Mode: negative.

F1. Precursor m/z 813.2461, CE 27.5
m/z=59.0137 height=87 ion=C2H3O2-; m/z=70.0296 height=65; m/z=73.0295 height=62 ion=C3H5O2-; m/z=74.0246 height=282; m/z=98.0247 height=46
m/z=101.0242 height=45 ion=C4H5O3-; m/z=116.0353 height=149; m/z=116.0502 height=79; m/z=151.0399 height=56 ion=C8H7O3-; m/z=161.0241 height=152 ion=C9H5O3-
m/z=201.1025 height=44; m/z=203.0826 height=539; m/z=245.0930 height=725; m/z=299.0928 height=128 ion=C17H15O5-; m/z=311.0923 height=118 ion=C18H15O5-
m/z=313.1075 height=63; m/z=314.1152 height=85; m/z=325.1078 height=105 ion=C19H17O5-; m/z=326.1169 height=67; m/z=341.1023 height=195
m/z=344.1278 height=52; m/z=355.0823 height=289 ion=C19H15O7-; m/z=358.1055 height=639 ion=C19H18O7-•; m/z=370.1057 height=632 ion=C20H18O7-•; m/z=373.1295 height=633 ion=C20H21O7-
m/z=385.1295 height=253 ion=C21H21O7-; m/z=403.1388 height=81; m/z=769.2557 height=999 ion=C35H45O19- (loss of CO2)
ID: Tentative composition C36H45O21-. Estimated probability 0.83.

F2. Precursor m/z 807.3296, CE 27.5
m/z=59.0137 height=827 ion=C2H3O2-; m/z=71.0137 height=999 ion=C3H3O2-; m/z=73.0294 height=229 ion=C3H5O2-; m/z=83.0137 height=93 ion=C4H3O2-; m/z=85.0295 height=417 ion=C4H5O2-
m/z=87.0086 height=57 ion=C3H3O3-; m/z=89.0244 height=966 ion=C3H5O3-; m/z=95.0138 height=60 ion=C5H3O2-; m/z=97.0293 height=89 ion=C5H5O2-; m/z=99.0086 height=177 ion=C4H3O3-
m/z=101.0244 height=932 ion=C4H5O3-; m/z=111.0088 height=71 ion=C5H3O3-; m/z=111.8742 height=39; m/z=113.0244 height=535 ion=C5H5O3-; m/z=119.0349 height=420 ion=C4H7O4-
m/z=125.0244 height=366 ion=C6H5O3-; m/z=131.0350 height=173 ion=C5H7O4-; m/z=143.0348 height=101 ion=C6H7O4-; m/z=149.1355 height=49; m/z=161.0453 height=275 ion=C6H9O5-
m/z=221.0668 height=90 ion=C8H13O7-; m/z=235.9633 height=47; m/z=323.0980 height=170 ion=C12H19O10-; m/z=415.3126 height=44; m/z=701.8486 height=44
m/z=703.3179 height=958 ion=C33H51O16-; m/z=721.3277 height=482 ion=C33H53O17- (loss of C3H2O3); m/z=763.3412 height=884 ion=C35H55O18- (loss of CO2)
ID: Tentative composition C36H55O20-. Estimated probability 0.84.

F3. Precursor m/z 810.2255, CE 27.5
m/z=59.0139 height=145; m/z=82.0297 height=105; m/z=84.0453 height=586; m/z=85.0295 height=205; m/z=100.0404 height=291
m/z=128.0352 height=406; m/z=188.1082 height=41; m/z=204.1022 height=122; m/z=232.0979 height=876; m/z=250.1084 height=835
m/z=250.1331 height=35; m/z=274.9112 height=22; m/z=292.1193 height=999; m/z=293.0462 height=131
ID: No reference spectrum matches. No confident formula. By mass alone: 128.0352 C5H6NO3-, 100.0404 C4H6NO2-, 85.0295 C4H5O2-, 84.0453 C4H6NO-, 82.0297 C4H4NO-, 59.0139 C2H3O2-.

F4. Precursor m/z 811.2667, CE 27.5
m/z=59.0138 height=999 ion=C2H3O2-; m/z=71.0137 height=77 ion=C3H3O2-; m/z=87.0085 height=38; m/z=101.0243 height=108 ion=C4H5O3-; m/z=113.0246 height=64 ion=C5H5O3-
m/z=119.0502 height=234 ion=C8H7O-; m/z=145.0294 height=294 ion=C9H5O2-; m/z=149.0244 height=101 ion=C8H5O3-; m/z=161.0454 height=96 ion=C6H9O5-; m/z=163.0400 height=784 ion=C9H7O3-
m/z=189.0558 height=190 ion=C11H9O3-; m/z=249.1344 height=164 ion=C11H21O6-; m/z=251.0560 height=60 ion=C12H11O6-; m/z=266.0572 height=76; m/z=267.0660 height=193 ion=C16H11O4-
m/z=268.0688 height=21; m/z=269.0820 height=483 ion=C16H13O4-; m/z=291.1450 height=240 ion=C13H23O7-; m/z=293.0667 height=283 ion=C14H13O7-; m/z=355.0668 height=46 ion=C15H15O10-
m/z=431.1350 height=78 ion=C22H23O9-; m/z=473.1071 height=84; m/z=475.1210 height=57
ID: Tentative composition C37H47O20-. Estimated probability 0.84.

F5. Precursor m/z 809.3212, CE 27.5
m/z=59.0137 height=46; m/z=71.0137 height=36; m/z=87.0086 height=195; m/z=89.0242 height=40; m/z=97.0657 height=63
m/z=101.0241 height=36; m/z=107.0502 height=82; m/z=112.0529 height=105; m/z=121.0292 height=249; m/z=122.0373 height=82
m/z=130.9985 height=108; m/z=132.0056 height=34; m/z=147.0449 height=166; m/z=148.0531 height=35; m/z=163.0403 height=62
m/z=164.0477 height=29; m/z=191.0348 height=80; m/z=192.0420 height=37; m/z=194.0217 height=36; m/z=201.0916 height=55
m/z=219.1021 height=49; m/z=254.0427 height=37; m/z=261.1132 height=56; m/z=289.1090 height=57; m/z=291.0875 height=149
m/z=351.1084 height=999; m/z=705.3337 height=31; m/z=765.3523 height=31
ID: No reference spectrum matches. No confident formula. By mass alone: 107.0502 C7H7O-, 97.0657 C6H9O-, 87.0086 C3H3O3-.

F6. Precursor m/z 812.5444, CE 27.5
m/z=279.2328 height=780 ion=C18H31O2-; m/z=293.2123 height=999 ion=C18H29O3-; m/z=504.3103 height=470 ion=C25H47NO7P-; m/z=812.5424 height=87 ion=C44H79NO10P- (precursor)
ID: Tentative composition C44H79NO10P-.

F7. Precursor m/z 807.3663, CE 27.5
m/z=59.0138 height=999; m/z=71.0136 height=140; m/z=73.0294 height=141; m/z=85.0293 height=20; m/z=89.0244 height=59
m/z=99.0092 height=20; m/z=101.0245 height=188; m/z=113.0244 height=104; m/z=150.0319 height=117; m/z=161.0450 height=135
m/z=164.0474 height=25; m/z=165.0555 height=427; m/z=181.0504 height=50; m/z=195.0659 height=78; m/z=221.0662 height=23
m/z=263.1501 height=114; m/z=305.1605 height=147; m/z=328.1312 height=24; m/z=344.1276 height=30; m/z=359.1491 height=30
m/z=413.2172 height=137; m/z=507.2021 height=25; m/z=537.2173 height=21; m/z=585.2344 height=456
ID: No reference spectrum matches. No confident formula. By mass alone: 113.0244 C5H5O3-, 101.0245 C4H5O3-, 89.0244 C3H5O3-, 73.0294 C3H5O2-, 71.0136 C3H3O2-, 59.0138 C2H3O2-.

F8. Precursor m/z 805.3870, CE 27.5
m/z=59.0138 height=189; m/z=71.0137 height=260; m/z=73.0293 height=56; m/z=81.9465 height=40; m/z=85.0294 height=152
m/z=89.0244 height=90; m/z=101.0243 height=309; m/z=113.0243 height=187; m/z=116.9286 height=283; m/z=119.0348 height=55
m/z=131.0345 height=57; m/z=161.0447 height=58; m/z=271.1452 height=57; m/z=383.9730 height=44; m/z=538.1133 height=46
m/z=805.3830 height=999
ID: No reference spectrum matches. No confident formula. By mass alone: 113.0243 C5H5O3-, 101.0243 C4H5O3-, 89.0244 C3H5O3-, 85.0294 C4H5O2-, 73.0293 C3H5O2-, 71.0137 C3H3O2-, 59.0138 C2H3O2-. Commonly read as 113.0243 (hexuronic acid or hexose fragment), 89.0244 (lactate), though other structures fit.

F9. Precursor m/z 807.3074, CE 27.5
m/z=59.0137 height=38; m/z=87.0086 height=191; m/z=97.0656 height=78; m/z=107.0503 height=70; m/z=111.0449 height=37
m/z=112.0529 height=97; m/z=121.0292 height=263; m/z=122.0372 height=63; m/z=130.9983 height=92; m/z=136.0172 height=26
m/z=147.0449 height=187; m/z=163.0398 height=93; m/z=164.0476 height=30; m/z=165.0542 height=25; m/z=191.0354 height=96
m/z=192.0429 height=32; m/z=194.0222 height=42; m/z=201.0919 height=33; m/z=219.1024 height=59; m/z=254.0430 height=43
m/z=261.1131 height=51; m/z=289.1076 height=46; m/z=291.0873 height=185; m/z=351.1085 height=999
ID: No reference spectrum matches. No confident formula. By mass alone: 107.0503 C7H7O-, 97.0656 C6H9O-, 87.0086 C3H3O3-.

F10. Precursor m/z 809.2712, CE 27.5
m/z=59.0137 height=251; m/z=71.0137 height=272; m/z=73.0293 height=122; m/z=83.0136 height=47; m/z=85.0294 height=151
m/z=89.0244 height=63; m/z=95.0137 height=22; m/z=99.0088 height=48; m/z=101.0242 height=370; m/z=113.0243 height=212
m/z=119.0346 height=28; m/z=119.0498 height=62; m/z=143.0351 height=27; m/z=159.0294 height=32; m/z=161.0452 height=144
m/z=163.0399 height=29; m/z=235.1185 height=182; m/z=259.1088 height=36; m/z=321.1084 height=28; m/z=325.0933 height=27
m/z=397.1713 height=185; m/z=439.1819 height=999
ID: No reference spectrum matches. No confident formula. By mass alone: 113.0243 C5H5O3-, 101.0242 C4H5O3-, 89.0244 C3H5O3-, 85.0294 C4H5O2-, 73.0293 C3H5O2-, 71.0137 C3H3O2-, 59.0137 C2H3O2-. Commonly read as 113.0243 (hexuronic acid or hexose fragment), though other structures fit.

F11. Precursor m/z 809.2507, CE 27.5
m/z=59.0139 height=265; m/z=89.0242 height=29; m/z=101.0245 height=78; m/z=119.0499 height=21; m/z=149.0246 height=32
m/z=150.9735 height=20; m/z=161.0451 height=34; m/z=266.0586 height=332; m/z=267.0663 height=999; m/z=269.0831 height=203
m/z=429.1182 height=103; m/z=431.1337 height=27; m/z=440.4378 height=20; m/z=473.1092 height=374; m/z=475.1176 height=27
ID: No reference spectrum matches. No confident formula. By mass alone: 101.0245 C4H5O3-, 59.0139 C2H3O2-.

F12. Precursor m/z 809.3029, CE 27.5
m/z=59.0136 height=51 ion=C2H3O2-; m/z=89.0244 height=32; m/z=98.9457 height=34; m/z=105.0404 height=35; m/z=149.0246 height=113 ion=C8H5O3-
m/z=149.0601 height=34; m/z=150.0322 height=720 ion=C8H6O3-•; m/z=151.0398 height=54 ion=C8H7O3-; m/z=152.0479 height=34; m/z=164.0481 height=57
m/z=165.0555 height=999 ion=C9H9O3-; m/z=180.0423 height=69; m/z=181.0501 height=130 ion=C9H9O4-; m/z=195.0665 height=175 ion=C10H11O4-; m/z=278.2830 height=33
m/z=304.9885 height=33; m/z=405.0834 height=34; m/z=468.7825 height=33; m/z=557.0649 height=35; m/z=565.2054 height=109
m/z=613.8585 height=38; m/z=618.0973 height=40; m/z=698.2305 height=31; m/z=713.2620 height=43 ion=C40H41O12- (loss of C2H8O4); m/z=764.1212 height=34
m/z=780.2613 height=36; m/z=794.2948 height=42; m/z=809.3011 height=293 ion=C42H49O16- (precursor)
ID: [M-H]- of C42H50O16; a weak lead is COc1cc(C(O)C(CO)Oc2c(OC)cc(C3OCC4C(c5cc(OC)c(OC(CO)C(O)c6ccc(O)c(OC)c6)c(OC)c5)OCC34)cc2OC)ccc1O or something close to it. Estimated probability 0.52.
Structure candidates for C42H50O16 [M-H]-, most likely first: COc1cc(C(O)C(CO)Oc2c(OC)cc(C3OCC4C(c5cc(OC)c(OC(CO)C(O)c6ccc(O)c(OC)c6)c(OC)c5)OCC34)cc2OC)ccc1O 0.17 | COc1cc(C(O)C(CO)Oc2ccc(C(O)C(CO)Oc3c(OC)cc(C4OCC5C(c6cc(OC)c(O)c(OC)c6)OCC45)cc3OC)cc2OC)ccc1O 0.08 | COc1cc(C(O)C(CO)Oc2c(OC)cc(C3OCC4C(c5cc(OC)c(OC(CO)C(O)c6cccc(O)c6OC)c(OC)c5)OCC34)cc2OC)ccc1O 0.03 | other 0.72

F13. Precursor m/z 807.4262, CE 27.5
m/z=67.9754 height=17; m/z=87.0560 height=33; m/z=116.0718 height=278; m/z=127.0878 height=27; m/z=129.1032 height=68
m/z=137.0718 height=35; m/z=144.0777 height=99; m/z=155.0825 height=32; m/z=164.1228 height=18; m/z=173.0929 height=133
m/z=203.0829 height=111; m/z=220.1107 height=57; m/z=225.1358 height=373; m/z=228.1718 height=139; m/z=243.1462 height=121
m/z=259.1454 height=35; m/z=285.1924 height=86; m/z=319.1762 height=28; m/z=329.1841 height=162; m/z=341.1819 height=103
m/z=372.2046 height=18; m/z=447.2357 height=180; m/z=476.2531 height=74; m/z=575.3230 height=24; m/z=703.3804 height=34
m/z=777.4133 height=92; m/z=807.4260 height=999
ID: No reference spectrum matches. No confident formula. By mass alone: 173.0929 C7H13N2O3-, 155.0825 C7H11N2O2-, 144.0777 C5H10N3O2-, 129.1032 C6H13N2O-, 127.0878 C6H11N2O-, 116.0718 C5H10NO2-.

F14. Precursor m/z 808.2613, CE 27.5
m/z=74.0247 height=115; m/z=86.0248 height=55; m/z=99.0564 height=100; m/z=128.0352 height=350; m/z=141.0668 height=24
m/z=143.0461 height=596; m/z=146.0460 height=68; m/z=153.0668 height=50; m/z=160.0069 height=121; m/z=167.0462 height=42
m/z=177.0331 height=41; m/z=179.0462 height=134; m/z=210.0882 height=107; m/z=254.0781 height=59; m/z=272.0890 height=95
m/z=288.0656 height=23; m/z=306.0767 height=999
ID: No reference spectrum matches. No confident formula. By mass alone: 146.0460 C5H8NO4-, 143.0461 C5H7N2O3-, 128.0352 C5H6NO3-, 99.0564 C4H7N2O-, 86.0248 C3H4NO2-, 74.0247 C2H4NO2-.

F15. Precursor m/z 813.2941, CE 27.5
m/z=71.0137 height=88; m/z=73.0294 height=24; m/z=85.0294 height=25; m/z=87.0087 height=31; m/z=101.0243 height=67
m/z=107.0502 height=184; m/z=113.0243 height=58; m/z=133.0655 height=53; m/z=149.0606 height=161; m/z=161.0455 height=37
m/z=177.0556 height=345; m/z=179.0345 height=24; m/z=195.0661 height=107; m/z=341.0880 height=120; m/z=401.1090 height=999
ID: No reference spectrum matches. No confident formula. By mass alone: 113.0243 C5H5O3-, 107.0502 C7H7O-, 101.0243 C4H5O3-, 71.0137 C3H3O2-.

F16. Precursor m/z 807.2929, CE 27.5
m/z=59.0138 height=498 ion=C2H3O2-; m/z=71.0137 height=488 ion=C3H3O2-; m/z=73.0294 height=139 ion=C3H5O2-; m/z=83.0138 height=46 ion=C4H3O2-; m/z=85.0294 height=118 ion=C4H5O2-
m/z=87.0086 height=56 ion=C3H3O3-; m/z=89.0243 height=999 ion=C3H5O3-; m/z=97.0292 height=28; m/z=99.0087 height=23; m/z=101.0243 height=716 ion=C4H5O3-
m/z=113.0242 height=336 ion=C5H5O3-; m/z=119.0348 height=430 ion=C4H7O4-; m/z=125.0244 height=100 ion=C6H5O3-; m/z=131.0349 height=163 ion=C5H7O4-; m/z=143.0346 height=119 ion=C6H7O4-
m/z=149.0452 height=26; m/z=159.0302 height=44 ion=C6H7O5-; m/z=161.0454 height=338 ion=C6H9O5-; m/z=179.0561 height=466 ion=C6H11O6-; m/z=221.0665 height=212 ion=C8H13O7-
m/z=323.0987 height=93 ion=C12H19O10-; m/z=341.1088 height=809 ion=C12H21O11-; m/z=383.1198 height=210 ion=C14H23O12-; m/z=467.1380 height=21; m/z=703.3216 height=105
m/z=721.3287 height=62; m/z=763.3403 height=219
ID: Tentative composition C35H51O21-. Estimated probability 0.63.

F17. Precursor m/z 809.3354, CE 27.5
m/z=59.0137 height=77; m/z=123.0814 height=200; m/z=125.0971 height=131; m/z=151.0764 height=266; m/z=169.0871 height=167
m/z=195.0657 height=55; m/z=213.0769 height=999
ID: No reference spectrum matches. No confident formula. By mass alone: 125.0971 C8H13O-, 123.0814 C8H11O-, 59.0137 C2H3O2-.

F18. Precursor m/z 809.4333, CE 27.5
m/z=59.0137 height=376 ion=C2H3O2-; m/z=71.0137 height=251 ion=C3H3O2-; m/z=73.0292 height=51 ion=C3H5O2-; m/z=83.0142 height=49 ion=C4H3O2-; m/z=85.0296 height=66 ion=C4H5O2-
m/z=89.0242 height=185 ion=C3H5O3-; m/z=101.0242 height=98 ion=C4H5O3-; m/z=113.0242 height=114 ion=C5H5O3-; m/z=119.0345 height=72 ion=C4H7O4-; m/z=199.8352 height=43
m/z=299.2752 height=52 ion=C22H35-; m/z=336.1143 height=47; m/z=388.1299 height=48; m/z=423.3239 height=79; m/z=441.3344 height=63
m/z=451.5274 height=46; m/z=809.4327 height=999 ion=C42H65O15- (precursor)
ID: [M-H]- of C42H66O15; a weak lead is CC1(C)CCC2(C(=O)O)CCC3(C)C(=CCC4C5(C)CCC(OC6OC(CO)C(O)C(O)C6OC6OC(C(=O)OO)C(O)C(O)C6O)C(C)(C)C5CCC43C)C2C1 or something close to it. Estimated probability 0.51.

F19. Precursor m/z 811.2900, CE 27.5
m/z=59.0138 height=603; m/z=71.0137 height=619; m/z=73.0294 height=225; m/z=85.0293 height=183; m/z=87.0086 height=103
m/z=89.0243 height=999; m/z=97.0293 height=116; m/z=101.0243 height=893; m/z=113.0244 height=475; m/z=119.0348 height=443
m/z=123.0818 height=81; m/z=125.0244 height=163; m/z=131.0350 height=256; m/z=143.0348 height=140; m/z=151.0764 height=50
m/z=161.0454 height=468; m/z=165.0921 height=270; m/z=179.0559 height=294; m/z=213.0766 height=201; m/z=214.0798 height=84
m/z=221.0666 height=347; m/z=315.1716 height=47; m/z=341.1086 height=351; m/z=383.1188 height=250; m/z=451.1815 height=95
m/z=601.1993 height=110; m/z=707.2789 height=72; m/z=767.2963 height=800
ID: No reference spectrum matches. No confident formula. By mass alone: 125.0244 C6H5O3-, 123.0818 C8H11O-, 113.0244 C5H5O3-, 101.0243 C4H5O3-, 97.0293 C5H5O2-, 89.0243 C3H5O3-, 87.0086 C3H3O3-, 85.0293 C4H5O2-, 73.0294 C3H5O2-, 71.0137 C3H3O2-, 59.0138 C2H3O2-. Commonly read as 113.0244 (hexuronic acid or hexose fragment), 89.0243 (lactate), though other structures fit.

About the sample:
Organism listed for the study: Selaginella moellendorffii
Instrument: Q Exactive
Data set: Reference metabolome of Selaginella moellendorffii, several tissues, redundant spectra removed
